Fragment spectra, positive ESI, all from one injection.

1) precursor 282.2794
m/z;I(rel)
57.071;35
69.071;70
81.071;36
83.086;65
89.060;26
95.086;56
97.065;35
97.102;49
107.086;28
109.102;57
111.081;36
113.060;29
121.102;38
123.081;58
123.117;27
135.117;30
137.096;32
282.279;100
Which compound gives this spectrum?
Tentatively the lipid FA 18:1 amide (C18H35NO, [M+H]+). RT 12.6 min.
Fragment ions: 57.071 C4H9+; 69.071 C5H9+; 81.071 C6H9+; 83.086 C6H11+; 95.086 C7H11+; 97.065 C6H9O+; 97.102 C7H13+; 107.086 C8H11+; 109.102 C8H13+; 111.081 C7H11O+; 123.117 C9H15+; 135.117 C10H15+; 282.279 C18H36NO+ precursor

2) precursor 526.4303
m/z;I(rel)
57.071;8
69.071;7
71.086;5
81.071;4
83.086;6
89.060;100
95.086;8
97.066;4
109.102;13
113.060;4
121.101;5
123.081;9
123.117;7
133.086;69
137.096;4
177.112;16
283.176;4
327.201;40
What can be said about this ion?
Ion C27H60NO8+, likely [M+NH4]+ of C27H56O8; structure open. Likely class: Organooxygen compounds. A better scan would help confirm this. RT 12.5 min.
Ranked candidates for C27H56O8 [M+NH4]+: CCCCCCCCCCCCCOCCOCCOCCOCCOCCOCCOCCO: 17%; CCCCCCCCCCCC(C)OCCOCCOCCOCCOCCOCCOCCO (in silico): 9%; other: 74%
Fragment ions: 57.071 C4H9+; 69.071 C5H9+; 71.086 C5H11+; 83.086 C6H11+; 95.086 C7H11+; 97.066 C6H9O+; 109.102 C8H13+; 113.060 C6H9O2+; 123.117 C9H15+; 327.201 C14H31O8+

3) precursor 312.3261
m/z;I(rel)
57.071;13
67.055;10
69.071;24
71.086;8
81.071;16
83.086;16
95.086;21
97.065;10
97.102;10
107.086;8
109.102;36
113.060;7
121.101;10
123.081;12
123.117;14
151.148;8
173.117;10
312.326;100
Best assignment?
Best ion formula, uncertain: C20H42NO+. May be an in-source fragment. RT 12.4 min.
Fragment ions: 57.071 C4H9+; 67.055 C5H7+; 69.071 C5H9+; 71.086 C5H11+; 81.071 C6H9+; 83.086 C6H11+; 95.086 C7H11+; 97.065 C6H9O+; 97.102 C7H13+; 107.086 C8H11+; 109.102 C8H13+; 123.117 C9H15+; 151.148 C11H19+; 312.326 C20H42NO+ precursor

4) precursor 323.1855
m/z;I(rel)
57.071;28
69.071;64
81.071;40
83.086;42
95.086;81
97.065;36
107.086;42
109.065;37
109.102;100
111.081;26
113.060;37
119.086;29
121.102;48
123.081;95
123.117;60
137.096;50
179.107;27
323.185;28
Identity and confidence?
By mass alone: 83.086 C6H11+, 69.071 C5H9+, 57.071 C4H9+. Tentative formulas, best first: C18H27O5+ (score 0.48, explains 100%). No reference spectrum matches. RT 12.3 min.

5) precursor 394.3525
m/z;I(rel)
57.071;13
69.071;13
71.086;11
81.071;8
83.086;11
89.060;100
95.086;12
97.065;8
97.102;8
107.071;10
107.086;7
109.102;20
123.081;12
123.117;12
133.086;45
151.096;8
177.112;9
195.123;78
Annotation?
Ion C21H48NO5+, likely [M+NH4]+ of C21H44O5; structure open. Likely class: Organooxygen compounds. A better scan would help confirm this. RT 12.4 min.
Ranked candidates for C21H44O5 [M+NH4]+: 2-[2-[2-(2-tridecoxyethoxy)ethoxy]ethoxy]ethanol, CCCCCCCCCCCCCOCCOCCOCCOCCO: 12%; 2-[2-[2-(2-tridecan-7-yloxyethoxy)ethoxy]ethoxy]ethanol, CCCCCCC(CCCCCC)OCCOCCOCCOCCO: 6%; CCCCCCCCCCCC(C)OCCOCCOCCOCCO (in silico): 4%; other: 78%
Fragment ions: 57.071 C4H9+; 69.071 C5H9+; 71.086 C5H11+; 81.071 C6H9+; 83.086 C6H11+; 95.086 C7H11+; 97.065 C6H9O+; 97.102 C7H13+; 107.071 C4H11O3+; 107.086 C8H11+; 109.102 C8H13+; 123.117 C9H15+; 151.096 C6H15O4+; 195.123 C8H19O5+

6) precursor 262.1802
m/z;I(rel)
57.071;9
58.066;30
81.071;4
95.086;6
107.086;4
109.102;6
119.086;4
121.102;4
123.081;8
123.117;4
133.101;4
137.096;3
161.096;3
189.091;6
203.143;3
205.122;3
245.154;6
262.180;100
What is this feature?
Ion formula C16H24NO2+; adduct and structure open. A better scan would help confirm this. RT 12.2 min.
Fragment ions: 57.071 C4H9+; 58.066 C3H8N+; 81.071 C6H9+; 95.086 C7H11+; 107.086 C8H11+; 109.102 C8H13+; 119.086 C9H11+; 123.117 C9H15+; 161.096 C11H13O+; 189.091 C12H13O2+ (C4H11N lost); 203.143 C14H19O+ (C2H5NO lost); 205.122 C13H17O2+ (C3H7N lost); 245.154 C16H21O2+ (NH3 lost); 262.180 C16H24NO2+ precursor

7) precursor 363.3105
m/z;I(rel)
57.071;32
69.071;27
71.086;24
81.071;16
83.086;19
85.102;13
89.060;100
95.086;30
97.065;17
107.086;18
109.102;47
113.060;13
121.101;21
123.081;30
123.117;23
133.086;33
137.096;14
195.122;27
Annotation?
[M+H]+ of C20H42O5; a weak lead is 3,6,9,12-Tetraoxatetracosan-1-ol, CCCCCCCCCCCCOCCOCCOCCOCCO or something close to it. Likely class: Organooxygen compounds. RT 12.0 min.
Ranked candidates for C20H42O5 [M+H]+: 3,6,9,12-Tetraoxatetracosan-1-ol, CCCCCCCCCCCCOCCOCCOCCOCCO: 61%; 2-[2-[2-[2-(3-methylundecoxy)ethoxy]ethoxy]ethoxy]ethanol, CCCCCCCCC(C)CCOCCOCCOCCOCCO: 4%; 2-[2-[2-[2-(5-methylundecoxy)ethoxy]ethoxy]ethoxy]ethanol, CCCCCCC(C)CCCCOCCOCCOCCOCCO: 3%; other: 32%
Fragment ions: 57.071 C4H9+; 69.071 C5H9+; 71.086 C5H11+; 81.071 C6H9+; 83.086 C6H11+; 85.102 C6H13+; 95.086 C7H11+; 97.065 C6H9O+; 107.086 C8H11+; 109.102 C8H13+; 113.060 C6H9O2+; 123.117 C9H15+; 195.122 C8H19O5+

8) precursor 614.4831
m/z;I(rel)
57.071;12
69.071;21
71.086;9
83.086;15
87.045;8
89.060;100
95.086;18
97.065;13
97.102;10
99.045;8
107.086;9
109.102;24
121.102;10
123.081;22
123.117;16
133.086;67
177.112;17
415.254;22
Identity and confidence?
By mass alone: 97.102 C7H13+, 89.060 C4H9O2+, 87.045 C4H7O2+, 83.086 C6H11+, 71.086 C5H11+, 69.071 C5H9+, 57.071 C4H9+. No confident formula. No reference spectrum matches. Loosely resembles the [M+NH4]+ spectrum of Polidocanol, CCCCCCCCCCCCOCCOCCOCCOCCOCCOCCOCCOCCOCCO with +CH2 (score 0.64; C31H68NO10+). RT 12.4 min.

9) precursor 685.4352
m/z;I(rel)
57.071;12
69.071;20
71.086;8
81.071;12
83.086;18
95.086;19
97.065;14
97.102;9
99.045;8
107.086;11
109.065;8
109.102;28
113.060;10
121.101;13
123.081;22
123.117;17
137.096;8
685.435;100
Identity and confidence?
Likely Tris(2,4-di-tert-butylphenyl)phosphate, CC(C)(C)c1ccc(OP(=O)(Oc2ccc(C(C)(C)C)cc2C(C)(C)C)Oc2ccc(C(C)(C)C)cc2C(C)(C)C)c(C(C)(C)C)c1 (C42H63O4P, [M+Na]+). Likely class: Organic phosphoric acids and derivatives. This ion alone may not settle the call. RT 12.7 min.
Fragment ions: 57.071 C4H9+ (piece *C(C)(C)C); 69.071 C5H9+; 71.086 C5H11+; 81.071 C6H9+; 83.086 C6H11+; 95.086 C7H11+; 97.065 C6H9O+; 97.102 C7H13+; 107.086 C8H11+; 109.065 C7H9O+; 109.102 C8H13+; 123.117 C9H15+; 685.435 C42H63NaO4P+ precursor

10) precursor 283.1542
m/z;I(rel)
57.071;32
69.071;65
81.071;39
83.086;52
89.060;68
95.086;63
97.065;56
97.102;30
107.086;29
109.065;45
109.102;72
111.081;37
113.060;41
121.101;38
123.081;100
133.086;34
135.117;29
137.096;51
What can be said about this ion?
Ion C15H23O5+, likely [M+H]+ of C15H22O5; structure open. RT 12.6 min.
Fragment ions: 57.071 C4H9+; 69.071 C5H9+; 81.071 C6H9+; 83.086 C6H11+; 89.060 C4H9O2+; 95.086 C7H11+; 97.065 C6H9O+; 97.102 C7H13+; 107.086 C8H11+; 109.065 C7H9O+; 109.102 C8H13+; 111.081 C7H11O+; 113.060 C6H9O2+; 135.117 C10H15+

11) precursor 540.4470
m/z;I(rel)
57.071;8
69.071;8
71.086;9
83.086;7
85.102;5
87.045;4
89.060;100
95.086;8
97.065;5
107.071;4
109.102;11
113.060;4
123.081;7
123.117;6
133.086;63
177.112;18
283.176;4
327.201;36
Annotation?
Best ion formula, uncertain: C28H62NO8+. A better scan would help confirm this. RT 12.4 min.
Ranked candidates for C28H58O8 [M+NH4]+: CCCCCCCCCCCCCCOCCOCCOCCOCCOCCOCCOCCO: 24%; other: 76%
Fragment ions: 57.071 C4H9+; 69.071 C5H9+; 71.086 C5H11+; 83.086 C6H11+; 85.102 C6H13+; 95.086 C7H11+; 97.065 C6H9O+; 109.102 C8H13+; 113.060 C6H9O2+; 123.117 C9H15+; 327.201 C14H31O8+

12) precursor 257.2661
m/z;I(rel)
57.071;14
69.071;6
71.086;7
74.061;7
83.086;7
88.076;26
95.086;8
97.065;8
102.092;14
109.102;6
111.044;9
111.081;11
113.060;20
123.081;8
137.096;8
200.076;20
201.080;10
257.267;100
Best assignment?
Best ion formula, uncertain: C16H34NO+. What was isolated is the M+1 isotope of that ion. RT 12.0 min.

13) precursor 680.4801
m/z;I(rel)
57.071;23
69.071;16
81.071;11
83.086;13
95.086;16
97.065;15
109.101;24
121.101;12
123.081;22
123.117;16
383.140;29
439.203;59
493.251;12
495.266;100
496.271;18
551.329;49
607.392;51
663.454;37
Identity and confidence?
Tentatively Tris(2,4-di-tert-butylphenyl)phosphate, CC(C)(C)c1ccc(OP(=O)(Oc2ccc(C(C)(C)C)cc2C(C)(C)C)Oc2ccc(C(C)(C)C)cc2C(C)(C)C)c(C(C)(C)C)c1 (C42H63O4P, [M+NH4]+). RT 12.5 min.
Ranked candidates for C42H63O4P [M+NH4]+: Tris(2,4-di-tert-butylphenyl)phosphate, CC(C)(C)c1ccc(OP(=O)(Oc2ccc(C(C)(C)C)cc2C(C)(C)C)Oc2ccc(C(C)(C)C)cc2C(C)(C)C)c(C(C)(C)C)c1: 63%; other: 37%
Fragment ions: 57.071 C4H9+; 69.071 C5H9+; 81.071 C6H9+; 83.086 C6H11+; 95.086 C7H11+; 97.065 C6H9O+; 109.101 C8H13+; 123.117 C9H15+; 383.140 C22H24O4P+; 439.203 C26H32O4P+; 495.266 C30H40O4P+; 551.329 C34H48O4P+; 607.392 C38H56O4P+ (C4H11N lost); 663.454 C42H64O4P+ (NH3 lost)

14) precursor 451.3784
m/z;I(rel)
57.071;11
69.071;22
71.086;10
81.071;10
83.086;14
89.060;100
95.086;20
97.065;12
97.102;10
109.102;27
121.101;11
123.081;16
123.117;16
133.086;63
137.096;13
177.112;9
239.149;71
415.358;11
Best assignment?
Neutral losses: 2 H2O to 415.358. By mass alone: 97.102 C7H13+, 89.060 C4H9O2+, 83.086 C6H11+, 71.086 C5H11+, 69.071 C5H9+, 57.071 C4H9+. No confident formula. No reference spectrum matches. RT 12.7 min.

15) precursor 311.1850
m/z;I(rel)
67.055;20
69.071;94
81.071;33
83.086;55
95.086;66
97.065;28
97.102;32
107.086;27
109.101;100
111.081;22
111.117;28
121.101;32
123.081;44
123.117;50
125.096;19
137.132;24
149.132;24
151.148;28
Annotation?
Best ion formula, uncertain: C17H27O5+. This ion alone may not settle the call. RT 12.4 min.
Fragment ions: 67.055 C5H7+; 69.071 C5H9+; 81.071 C6H9+; 83.086 C6H11+; 95.086 C7H11+; 97.065 C6H9O+; 97.102 C7H13+; 107.086 C8H11+; 109.101 C8H13+; 111.081 C7H11O+; 111.117 C8H15+; 123.117 C9H15+; 125.096 C8H13O+; 137.132 C10H17+; 149.132 C11H17+; 151.148 C11H19+

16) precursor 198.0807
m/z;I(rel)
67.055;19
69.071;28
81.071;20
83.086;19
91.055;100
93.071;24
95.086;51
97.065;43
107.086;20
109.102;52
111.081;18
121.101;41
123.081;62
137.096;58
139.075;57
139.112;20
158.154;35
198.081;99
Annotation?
Ion C7H12N5S+, likely [M+H]+ of C7H11N5S; structure open. A better scan would help confirm this. RT 12.3 min.
Ranked candidates for C7H11N5S [M+H]+: 2-N-cyclopropyl-6-methylsulfanyl-1,3,5-triazine-2,4-diamine, CSc1nc(N)nc(NC2CC2)n1: 33%; 6-methylsulfanyl-2-N-prop-2-enyl-1,3,5-triazine-2,4-diamine, C=CCNc1nc(N)nc(SC)n1: 5%; other: 62%

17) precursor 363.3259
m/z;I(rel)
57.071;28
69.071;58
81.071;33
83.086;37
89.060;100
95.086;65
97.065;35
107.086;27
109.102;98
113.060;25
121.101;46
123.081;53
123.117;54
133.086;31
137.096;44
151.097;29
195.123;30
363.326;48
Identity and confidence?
Best ion formula, uncertain: C24H43O2+. This ion alone may not settle the call. RT 12.5 min.
Fragment ions: 57.071 C4H9+; 69.071 C5H9+; 81.071 C6H9+; 83.086 C6H11+; 95.086 C7H11+; 97.065 C6H9O+; 107.086 C8H11+; 109.102 C8H13+; 113.060 C6H9O2+; 123.117 C9H15+; 363.326 C24H43O2+ precursor

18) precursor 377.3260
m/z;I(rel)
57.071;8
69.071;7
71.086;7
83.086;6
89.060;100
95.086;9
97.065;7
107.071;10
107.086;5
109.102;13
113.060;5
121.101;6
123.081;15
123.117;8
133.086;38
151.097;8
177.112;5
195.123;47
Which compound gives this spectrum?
[M+H]+ of C21H44O5; a weak lead is 2-[2-[2-(2-tridecoxyethoxy)ethoxy]ethoxy]ethanol, CCCCCCCCCCCCCOCCOCCOCCOCCO or something close to it. Likely class: Organooxygen compounds. RT 12.3 min.
Ranked candidates for C21H44O5 [M+H]+: 2-[2-[2-(2-tridecoxyethoxy)ethoxy]ethoxy]ethanol, CCCCCCCCCCCCCOCCOCCOCCOCCO: 58%; other: 42%
Fragment ions: 57.071 C4H9+; 69.071 C5H9+; 71.086 C5H11+; 83.086 C6H11+; 95.086 C7H11+; 97.065 C6H9O+; 107.071 C4H11O3+; 107.086 C8H11+; 109.102 C8H13+; 113.060 C6H9O2+; 123.117 C9H15+; 151.097 C6H15O4+; 195.123 C8H19O5+

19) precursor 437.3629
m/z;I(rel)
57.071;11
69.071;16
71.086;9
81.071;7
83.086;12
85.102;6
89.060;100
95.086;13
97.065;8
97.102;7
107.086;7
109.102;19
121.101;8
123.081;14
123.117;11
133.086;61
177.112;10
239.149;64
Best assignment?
By mass alone: 97.102 C7H13+, 89.060 C4H9O2+, 85.102 C6H13+, 83.086 C6H11+, 71.086 C5H11+, 69.071 C5H9+, 57.071 C4H9+. No confident formula. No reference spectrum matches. RT 12.3 min.

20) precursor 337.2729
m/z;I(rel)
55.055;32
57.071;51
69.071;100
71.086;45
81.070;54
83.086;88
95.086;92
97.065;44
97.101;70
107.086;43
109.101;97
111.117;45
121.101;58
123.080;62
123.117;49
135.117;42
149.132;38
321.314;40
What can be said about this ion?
Likely the lipid MG 18:2 (C21H38O4, [M+H-H2O]+). RT 12.5 min.
Fragment ions: 55.055 C4H7+; 57.071 C4H9+; 69.071 C5H9+; 71.086 C5H11+; 81.070 C6H9+; 83.086 C6H11+; 95.086 C7H11+; 97.065 C6H9O+; 97.101 C7H13+; 107.086 C8H11+; 109.101 C8H13+; 111.117 C8H15+; 123.117 C9H15+; 135.117 C10H15+; 149.132 C11H17+

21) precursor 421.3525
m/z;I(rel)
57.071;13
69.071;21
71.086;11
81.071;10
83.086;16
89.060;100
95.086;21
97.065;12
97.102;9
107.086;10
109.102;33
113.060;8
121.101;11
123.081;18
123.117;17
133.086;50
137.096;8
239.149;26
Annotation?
Ion C23H49O6+, likely [M+H]+ of C23H48O6; structure open. Likely class: Organooxygen compounds. RT 12.0 min.
Ranked candidates for C23H48O6 [M+H]+: 2-[2-[2-[2-(2-tridecoxyethoxy)ethoxy]ethoxy]ethoxy]ethanol, CCCCCCCCCCCCCOCCOCCOCCOCCOCCO: 30%; CCCCCCC(C)CCCCCOCCOCCOCCOCCOCCO (in silico): 3%; other: 67%
Fragment ions: 57.071 C4H9+; 69.071 C5H9+; 71.086 C5H11+; 81.071 C6H9+; 83.086 C6H11+; 95.086 C7H11+; 97.065 C6H9O+; 97.102 C7H13+; 107.086 C8H11+; 109.102 C8H13+; 113.060 C6H9O2+; 123.117 C9H15+; 239.149 C10H23O6+

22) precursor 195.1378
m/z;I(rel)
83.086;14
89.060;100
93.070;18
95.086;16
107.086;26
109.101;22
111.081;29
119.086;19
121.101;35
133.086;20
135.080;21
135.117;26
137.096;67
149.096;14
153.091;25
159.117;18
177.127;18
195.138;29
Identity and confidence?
Ion C12H19O2+, likely [M+H]+ of C12H18O2; structure open. RT 12.6 min.
Fragment ions: 83.086 C6H11+; 93.070 C7H9+; 95.086 C7H11+; 107.086 C8H11+ (C4H8O2 lost); 109.101 C8H13+ (C4H6O2 lost); 111.081 C7H11O+ (C5H8O lost); 119.086 C9H11+ (C3H8O2 lost); 135.080 C9H11O+ (C3H8O lost); 135.117 C10H15+ (C2H4O2 lost); 149.096 C10H13O+ (C2H6O lost); 153.091 C9H13O2+ (C3H6 lost); 159.117 C12H15+ (2 H2O lost); 177.127 C12H17O+ (H2O lost); 195.138 C12H19O2+ precursor

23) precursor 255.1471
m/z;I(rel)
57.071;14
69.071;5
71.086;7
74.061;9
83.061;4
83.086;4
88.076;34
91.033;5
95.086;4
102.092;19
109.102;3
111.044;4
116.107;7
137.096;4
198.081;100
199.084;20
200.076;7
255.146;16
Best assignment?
By mass alone: 88.076 C4H10NO+, 74.061 C3H8NO+, 71.086 C5H11+, 69.071 C5H9+, 57.071 C4H9+. No confident formula. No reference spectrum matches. RT 12.5 min.

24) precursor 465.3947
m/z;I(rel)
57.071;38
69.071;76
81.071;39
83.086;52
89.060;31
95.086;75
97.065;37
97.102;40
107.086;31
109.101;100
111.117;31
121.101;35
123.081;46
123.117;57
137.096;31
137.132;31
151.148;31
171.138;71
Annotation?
Best ion formula, uncertain: C29H53O4+. RT 12.6 min.
Fragment ions: 57.071 C4H9+; 69.071 C5H9+; 81.071 C6H9+; 83.086 C6H11+; 95.086 C7H11+; 97.065 C6H9O+; 97.102 C7H13+; 107.086 C8H11+; 109.101 C8H13+; 111.117 C8H15+; 123.117 C9H15+; 137.132 C10H17+; 151.148 C11H19+; 171.138 C10H19O2+

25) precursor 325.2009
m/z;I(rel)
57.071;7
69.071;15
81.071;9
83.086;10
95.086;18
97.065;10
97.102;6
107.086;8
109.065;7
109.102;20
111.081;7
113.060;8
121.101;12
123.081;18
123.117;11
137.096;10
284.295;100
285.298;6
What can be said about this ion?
By mass alone: 97.102 C7H13+, 83.086 C6H11+, 69.071 C5H9+, 57.071 C4H9+. No confident formula. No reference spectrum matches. RT 12.2 min.

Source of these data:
Listed for the study as a whole: Synechococcus, environmental samples
Instrument: Q Exactive
Sample: method: Pos mode, MS2
Data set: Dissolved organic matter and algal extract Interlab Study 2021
Tags: Marine water, Phytoplankton
MassIVE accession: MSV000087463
